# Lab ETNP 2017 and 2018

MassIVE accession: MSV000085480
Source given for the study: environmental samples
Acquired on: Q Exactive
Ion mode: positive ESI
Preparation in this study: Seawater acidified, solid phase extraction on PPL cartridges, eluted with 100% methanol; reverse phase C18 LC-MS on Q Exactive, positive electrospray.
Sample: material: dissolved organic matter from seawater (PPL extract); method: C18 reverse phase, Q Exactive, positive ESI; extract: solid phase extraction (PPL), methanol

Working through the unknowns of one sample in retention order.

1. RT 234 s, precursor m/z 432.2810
strong (>30%): 89.0599 [C4H9O2+ (piece *CCOCCO)] 133.0861 [C6H13O3+ (piece *CCOCCOCCO)]
medium (5-30%): 87.0443 [C4H7O2+] 177.1125 [C8H17O4+ (piece *CCOCCOCCOCCO)] 351.1074 379.1432 397.1053 415.2541 [C18H39O10+ loss of NH3]
weak (<5%): 107.0705 131.0706 221.1387 243.1016 259.0973 273.1129 283.1771 305.1030 305.1386 315.1232 319.1175 323.1123 327.2021 333.0967 333.1338 337.0969 337.1230 351.1449 361.1291 369.1159 379.0946 397.1585
Assignment: [M+NH4]+ of C18H38O10, probably Nonaethylene glycol, OCCOCCOCCOCCOCCOCCOCCOCCOCCO.
Candidates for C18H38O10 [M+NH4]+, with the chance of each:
0.85 Nonaethylene glycol, OCCOCCOCCOCCOCCOCCOCCOCCOCCO
0.15 none of these

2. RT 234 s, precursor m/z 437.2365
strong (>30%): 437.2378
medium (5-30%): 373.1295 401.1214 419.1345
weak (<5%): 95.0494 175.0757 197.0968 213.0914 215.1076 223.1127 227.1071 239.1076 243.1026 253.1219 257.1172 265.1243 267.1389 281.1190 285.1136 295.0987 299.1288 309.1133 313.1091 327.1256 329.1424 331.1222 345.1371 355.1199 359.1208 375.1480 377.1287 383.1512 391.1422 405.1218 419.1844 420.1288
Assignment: The ion is C18H38NaO10+. This ion alone may not settle the call.

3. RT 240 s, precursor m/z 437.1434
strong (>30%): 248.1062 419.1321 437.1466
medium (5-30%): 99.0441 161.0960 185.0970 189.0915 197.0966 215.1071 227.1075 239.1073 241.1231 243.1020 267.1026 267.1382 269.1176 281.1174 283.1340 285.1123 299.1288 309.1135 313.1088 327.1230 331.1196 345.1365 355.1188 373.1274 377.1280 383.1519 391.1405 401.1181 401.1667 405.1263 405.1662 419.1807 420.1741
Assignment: Probably not a sample metabolite as such: calcium adduct ion, CaC15H29N2O10+.
